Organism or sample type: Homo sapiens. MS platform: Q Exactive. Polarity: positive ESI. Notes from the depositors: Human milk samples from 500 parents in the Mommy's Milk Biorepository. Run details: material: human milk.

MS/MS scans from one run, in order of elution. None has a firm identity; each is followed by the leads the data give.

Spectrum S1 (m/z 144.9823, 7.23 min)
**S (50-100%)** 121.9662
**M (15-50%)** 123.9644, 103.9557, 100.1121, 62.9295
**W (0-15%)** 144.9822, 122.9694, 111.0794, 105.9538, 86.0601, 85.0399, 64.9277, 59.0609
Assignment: Likely inorganic or metal-containing ion. Confidence 0.80.

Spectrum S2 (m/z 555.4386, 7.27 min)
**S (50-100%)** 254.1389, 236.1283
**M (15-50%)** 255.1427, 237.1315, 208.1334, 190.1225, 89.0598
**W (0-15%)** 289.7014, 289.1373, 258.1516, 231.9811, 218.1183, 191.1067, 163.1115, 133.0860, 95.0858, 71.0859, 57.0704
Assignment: Fragments with one fitting formula: 163.1115 C11H15O+, 133.0860 C6H13O3+, 95.0858 C7H11+, 89.0598 C4H9O2+, 71.0859 C5H11+, 57.0704 C4H9+. Commonly read as 89.0598 (polyethylene glycol unit), though other structures fit.

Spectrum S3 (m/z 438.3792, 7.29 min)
**S (50-100%)** 133.0860, 89.0598
**M (15-50%)** 239.1491 [C10H23O6+]
**W (0-15%)** 326.7966, 263.1700, 240.1522, 206.8309, 203.9814, 177.1124, 151.0966 [C6H15O4+], 95.0855 [C7H11+], 81.0701 [C6H9+], 60.0449, 57.0704 [C4H9+]
Assignment: C23H52NO6+; most likely C23H48O6 as [M+NH4]+. No structure assigned. Confidence 0.89.
Possible structures for C23H48O6 [M+NH4]+ (probability): 2-[2-[2-[2-(2-tridecoxyethoxy)ethoxy]ethoxy]ethoxy]ethanol, CCCCCCCCCCCCCOCCOCCOCCOCCOCCO (0.13); CCCCCCCCCCCC(C)OCCOCCOCCOCCOCCO (in silico) (0.08); CCCCCCCC(CCCCC)OCCOCCOCCOCCOCCO (0.03); not listed (0.76)

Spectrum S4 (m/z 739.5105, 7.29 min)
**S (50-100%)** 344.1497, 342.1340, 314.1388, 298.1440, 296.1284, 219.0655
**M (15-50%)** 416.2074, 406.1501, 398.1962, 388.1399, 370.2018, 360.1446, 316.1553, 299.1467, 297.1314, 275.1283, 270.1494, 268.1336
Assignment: Tentative formulas, best first: C40H71N2O10+, score 0.52. Under C40H71N2O10+: fragments: 406.1501 C20H24NO8+, 398.1962 C23H28NO5+, 388.1399 C20H22NO7+, 370.2018 C22H28NO4+, 360.1446 C19H22NO6+, 344.1497 C19H22NO5+, 342.1340 C19H20NO5+, 316.1553 C18H22NO4+, 314.1388 C18H20NO4+, 298.1440 C18H20NO3+, 296.1284 C18H18NO3+, 275.1283 C16H19O4+, 270.1494 C17H20NO2+, 268.1336 C17H18NO2+, 219.0655 C12H11O4+.

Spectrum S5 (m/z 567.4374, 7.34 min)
**S (50-100%)** 266.1388 [C14H20NO4+], 248.1282 [C14H18NO3+]
**M (15-50%)** 267.1420, 220.1334 [C13H18NO2+], 202.1226 [C13H16NO+], 175.1119 [C12H15O+]
**W (0-15%)** 317.1382, 289.1437 [C17H21O4+], 261.0758 [C14H13O5+], 249.1315, 230.1182 [C14H16NO2+], 221.1173 [C13H17O3+], 215.0703 [C13H11O3+], 203.1258, 187.0752 [C12H11O2+], 174.1274 [C12H16N+], 147.1170 [C11H15+], 71.0858 [C5H11+]
Assignment: Ion formula probably C32H59N2O6+. Confidence 0.66.

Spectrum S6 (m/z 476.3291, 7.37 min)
**S (50-100%)** 347.1772 [C20H28O3P+], 291.1145 [C16H20O3P+]
**M (15-50%)** 403.2397 [C24H36O3P+ loss of C4H11N], 348.1805, 235.0520 [C12H12O3P+]
**W (0-15%)** 460.3062, 459.3020 [C28H44O3P+ loss of NH3], 404.2434, 292.1181, 236.0555, 147.1168, 57.0704 [C4H9+]
Assignment: Tentatively bis(2,4-ditert-butylphenyl) hydrogen phosphite, CC(C)(C)c1ccc(OP(O)Oc2ccc(C(C)(C)C)cc2C(C)(C)C)c(C(C)(C)C)c1 (C28H43O3P, [M+NH4]+). Confidence 0.59.
Possible structures for C28H43O3P [M+NH4]+ (probability): bis(2,4-ditert-butylphenyl) hydrogen phosphite, CC(C)(C)c1ccc(OP(O)Oc2ccc(C(C)(C)C)cc2C(C)(C)C)c(C(C)(C)C)c1 (0.59); not listed (0.41)

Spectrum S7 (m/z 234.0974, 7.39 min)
**S (50-100%)** 188.0919 [C8H14NO4+ loss of CH2O2], 73.0288 [C3H5O2+]
**M (15-50%)** 234.0974 [C9H16NO6+ (precursor)]
**W (0-15%)** 189.0954, 187.1055, 176.0932, 164.0930, 149.0822, 138.1028, 122.8946, 116.0709, 112.0872, 111.0917, 110.0713, 109.0757, 75.0564, 74.0321, 57.0703
Assignment: C9H16NO6+; most likely C9H15NO6 as [M+H]+. No structure assigned. This scan alone may not settle the call. Confidence 0.81.
Possible structures for C9H15NO6 [M+H]+ (probability): 2-[bis(2-formyloxyethyl)amino]ethyl formate, O=COCCN(CCOC=O)CCOC=O (0.41); 3-[bis(2-formyloxyethyl)amino]propanoic acid, O=COCCN(CCOC=O)CCC(=O)O (0.04); not listed (0.55)

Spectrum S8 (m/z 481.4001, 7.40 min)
**S (50-100%)** 222.1125 [C12H16NO3+], 194.1177 [C11H16NO2+], 89.0598
**M (15-50%)** 283.1748, 240.1232 [C12H18NO4+], 223.1157, 176.1072 [C11H14NO+], 133.0859, 71.0859 [C5H11+], 57.0704 [C4H9+]
**W (0-15%)** 262.2526 [C18H32N+], 195.1207, 177.1120, 166.1230 [C10H16NO+], 149.0961 [C10H13O+], 121.1012 [C9H13+], 95.0856 [C7H11+], 91.8897
Assignment: C28H53N2O4+; most likely C28H49NO4 as [M+NH4]+. No structure assigned. Confidence 0.76.
